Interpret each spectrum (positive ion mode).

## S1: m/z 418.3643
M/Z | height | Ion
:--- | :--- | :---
401.3395 | 100 | C27H45O2+ (NH3 lost)
383.3348 | 22 | 
365.3190 | 5 | C27H41+ (2 H2O + NH3 lost)
355.3354 | 5 | C26H43+ (CH5NO2 lost)
329.2791 | 4 | 
88.1135 | 5 | 
Result: [M+NH4]+ of C27H44O2; best candidate, uncertain: 7-Oxocholesterol, CC(C)CCCC(C)C1CCC2C3C(=O)C=C4CC(O)CCC4(C)C3CCC12C. (p = 0.52). RT = 4.1 min.
Possible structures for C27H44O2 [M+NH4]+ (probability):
  7-Oxocholesterol, CC(C)CCCC(C)C1CCC2C3C(=O)C=C4CC(O)CCC4(C)C3CCC12C: 52%
  CC(C)CCCC(C)C1CCC2C3CC(O)C4=CC(=O)CCC4(C)C3CCC12C: 11%
  CC(C)CCCC(C)C1CCC2C3CCC45OC4C(=O)CCC5(C)C3CCC12C: 6%
  CC(C)CCCC(C)C1CCC2C3CC(O)=C4CC5OC5CC4(C)C3CCC12C: 3%
  none of these: 28%

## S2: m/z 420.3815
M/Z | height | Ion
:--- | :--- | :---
420.3788 | 36 | precursor
403.3539 | 19 | C27H47O2+ (NH3 lost)
385.3471 | 100 | C27H45O+ (H2O + NH3 lost)
367.3349 | 51 | C27H43+ (2 H2O + NH3 lost)
325.0360 | 14 | 
312.9922 | 5 | 
213.1550 | 4 | 
184.0707 | 13 | 
161.1331 | 7 | C12H17+
159.1124 | 6 | 
150.0290 | 5 | 
149.0243 | 8 | 
Result: Tentatively CC(C)CCCC(C)C1CCC2C3CC4OC45CC(O)CCC5(C)C3CCC12C or a related isomer (C27H46O2, [M+NH4]+). (p = 0.61). RT = 4.5 min.
Possible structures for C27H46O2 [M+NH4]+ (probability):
  7alpha-Hydroxycholesterol, CC(C)CCCC(C)C1CCC2C3C(O)C=C4CC(O)CCC4(C)C3CCC12C: 30%
  CC(C)CCCC(C)C1CCC2C3CC4OC45CC(O)CCC5(C)C3CCC12C: 16%
  5Alpha-Cholestan-3Beta-Ol-6-One, CC(C)CCCC(C)C1CCC2C3CC(=O)C4CC(O)CCC4(C)C3CCC12C: 15%
  4beta-hydroxy-cholesterol (LMST01010014), CC(C)CCCC(C)C1CCC2C3CC=C4C(O)C(O)CCC4(C)C3CCC12C: 8%
  astropectenol D, CC(C)CCCC(C)C1CCC2C3=CCC4CC(O)CCC4(C)C3(O)CCC21C: 3%
  none of these: 28%

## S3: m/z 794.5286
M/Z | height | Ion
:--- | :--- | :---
794.5215 | 100 | precursor
776.5443 | 6 | 
776.4958 | 2 | 
758.4879 | 1 | 
751.4512 | 2 | 
735.4498 | 15 | C39H69NaO9P+ (C3H9N lost)
733.4276 | 1 | 
653.4963 | 1 | 
653.4675 | 1 | 
625.5343 | 1 | 
611.4617 | 11 | 
399.2491 | 1 | 
341.2983 | 1 | 
313.2742 | 1 | C19H37O3+
185.0732 | 1 | 
184.0727 | 5 | 
Result: Probably PC 34:3;O, C42H78NO9P, as [M+Na]+. (p = 0.82). RT = 4.5 min

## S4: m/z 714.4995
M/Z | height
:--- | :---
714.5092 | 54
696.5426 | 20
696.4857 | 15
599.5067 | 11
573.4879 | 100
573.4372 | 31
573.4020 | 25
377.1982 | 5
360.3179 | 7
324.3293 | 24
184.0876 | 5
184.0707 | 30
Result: Tentative composition C39H73NO8P+. RT = 4.5 min

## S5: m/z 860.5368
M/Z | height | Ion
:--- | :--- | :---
860.5353 | 100 | precursor
842.5227 | 3 | 
814.4941 | 22 | C46H73NO9P+ (C2H6O lost)
801.4604 | 13 | 
783.4511 | 3 | C45H68O9P+ (C3H11NO lost)
755.4196 | 11 | 
677.4691 | 11 | 
659.4608 | 4 | 
631.4273 | 7 | 
385.2738 | 1 | 
361.2711 | 1 | C23H37O3+
184.0721 | 1 | 
Result: Composition C48H79NO10P+; not identified further. Likely class: Glycerophospholipids. This scan alone may not settle the call. (p = 0.90). RT = 4.4 min

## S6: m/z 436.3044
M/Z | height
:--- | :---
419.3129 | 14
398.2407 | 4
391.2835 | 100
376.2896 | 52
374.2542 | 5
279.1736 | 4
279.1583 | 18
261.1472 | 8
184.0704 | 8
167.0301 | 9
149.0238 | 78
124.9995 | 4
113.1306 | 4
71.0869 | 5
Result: Mass differences fit CH3NO to 391.2835. By mass alone: 71.0869 C5H11+. RT = 4.5 min

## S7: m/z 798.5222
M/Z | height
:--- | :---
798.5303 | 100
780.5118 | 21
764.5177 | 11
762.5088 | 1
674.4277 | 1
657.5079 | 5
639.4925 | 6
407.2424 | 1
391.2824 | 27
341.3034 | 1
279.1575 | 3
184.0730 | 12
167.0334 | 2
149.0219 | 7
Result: Mass differences fit H2O to 780.5118, C2H8NO4P to 657.5079. RT = 4.3 min

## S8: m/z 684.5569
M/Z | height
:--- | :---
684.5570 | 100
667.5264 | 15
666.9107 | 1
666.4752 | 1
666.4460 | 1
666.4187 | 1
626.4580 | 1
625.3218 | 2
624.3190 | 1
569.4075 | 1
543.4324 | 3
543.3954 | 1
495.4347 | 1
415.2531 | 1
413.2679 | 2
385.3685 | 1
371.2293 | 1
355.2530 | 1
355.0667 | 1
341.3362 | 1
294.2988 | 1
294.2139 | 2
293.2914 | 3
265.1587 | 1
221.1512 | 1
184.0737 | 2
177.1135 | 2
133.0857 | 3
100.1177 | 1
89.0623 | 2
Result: Tentative composition C36H78NO10+. This scan alone may not settle the call. RT = 4.2 min

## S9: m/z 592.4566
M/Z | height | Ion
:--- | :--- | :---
592.4531 | 65 | precursor
575.4230 | 21 | 
451.3346 | 5 | 
395.3658 | 100 | C29H47+ (C6H15NO6 lost)
311.2770 | 4 | 
297.2486 | 4 | 
257.2261 | 4 | C19H29+
255.2063 | 23 | 
184.0733 | 10 | 
145.0518 | 5 | 
83.0861 | 4 | C6H11+
Result: Tentative composition C35H62NO6+. (p = 0.84). RT = 4.4 min.
Possible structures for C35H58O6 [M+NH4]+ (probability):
  Stigmasterol glucoside, CCC(C=CC(C)C1CCC2C3CC=C4CC(OC5OC(CO)C(O)C(O)C5O)CCC4(C)C3CCC12C)C(C)C: 11%
  alpha-Spinasterol glucoside, CCC(C=CC(C)C1CCC2C3=CCC4CC(OC5OC(CO)C(O)C(O)C5O)CCC4(C)C3CCC21C)C(C)C: 6%
  none of these: 83%

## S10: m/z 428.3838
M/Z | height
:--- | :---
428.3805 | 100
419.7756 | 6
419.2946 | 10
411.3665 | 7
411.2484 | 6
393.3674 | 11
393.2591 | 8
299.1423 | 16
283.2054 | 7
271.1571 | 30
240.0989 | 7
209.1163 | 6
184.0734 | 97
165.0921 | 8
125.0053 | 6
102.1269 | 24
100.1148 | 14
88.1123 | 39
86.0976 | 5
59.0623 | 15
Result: By mass alone: 102.1269 C6H16N+, 88.1123 C5H14N+, 86.0976 C5H12N+. RT = 4.2 min

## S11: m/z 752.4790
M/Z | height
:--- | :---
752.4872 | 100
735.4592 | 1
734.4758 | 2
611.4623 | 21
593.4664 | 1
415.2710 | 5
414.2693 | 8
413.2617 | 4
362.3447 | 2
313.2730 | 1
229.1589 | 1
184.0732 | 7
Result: Tentative composition C41H71NO9P+. RT = 4.4 min

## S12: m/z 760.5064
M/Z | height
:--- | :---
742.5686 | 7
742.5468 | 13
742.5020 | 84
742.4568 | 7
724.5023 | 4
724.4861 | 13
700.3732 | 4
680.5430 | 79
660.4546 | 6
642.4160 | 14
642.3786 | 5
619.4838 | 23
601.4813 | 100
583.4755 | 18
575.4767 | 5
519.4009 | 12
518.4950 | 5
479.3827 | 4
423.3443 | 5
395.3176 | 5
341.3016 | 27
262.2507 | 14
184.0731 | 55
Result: Mass differences fit H2O to 742.5020, 2 H2O to 724.4861, HPO3 to 680.5430. RT = 4.3 min

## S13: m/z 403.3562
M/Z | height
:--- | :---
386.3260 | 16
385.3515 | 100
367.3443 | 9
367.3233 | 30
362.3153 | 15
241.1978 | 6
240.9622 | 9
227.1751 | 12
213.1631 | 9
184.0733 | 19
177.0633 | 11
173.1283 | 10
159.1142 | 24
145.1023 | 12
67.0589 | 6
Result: Composition C27H47O2+; not identified further. This scan alone may not settle the call. RT = 4.5 min

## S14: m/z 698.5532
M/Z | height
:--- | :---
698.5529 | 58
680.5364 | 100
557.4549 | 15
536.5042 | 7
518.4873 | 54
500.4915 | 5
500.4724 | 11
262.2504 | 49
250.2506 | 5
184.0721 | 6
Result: Composition C40H76NO8+; not identified further. RT = 4.3 min

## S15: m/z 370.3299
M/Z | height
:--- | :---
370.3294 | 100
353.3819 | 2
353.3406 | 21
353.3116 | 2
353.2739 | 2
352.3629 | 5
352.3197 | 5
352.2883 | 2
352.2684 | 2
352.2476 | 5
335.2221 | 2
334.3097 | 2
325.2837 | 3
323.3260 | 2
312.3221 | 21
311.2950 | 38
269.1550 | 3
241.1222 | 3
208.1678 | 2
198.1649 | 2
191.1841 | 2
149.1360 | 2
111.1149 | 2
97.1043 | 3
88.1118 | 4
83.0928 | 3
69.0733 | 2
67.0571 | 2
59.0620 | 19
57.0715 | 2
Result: Tentative composition C22H44NO3+. RT = 4.2 min

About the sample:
Source: Mus musculus
Health: control
Genotype: db/m
Enos background: +/+
Material: kidney
Title: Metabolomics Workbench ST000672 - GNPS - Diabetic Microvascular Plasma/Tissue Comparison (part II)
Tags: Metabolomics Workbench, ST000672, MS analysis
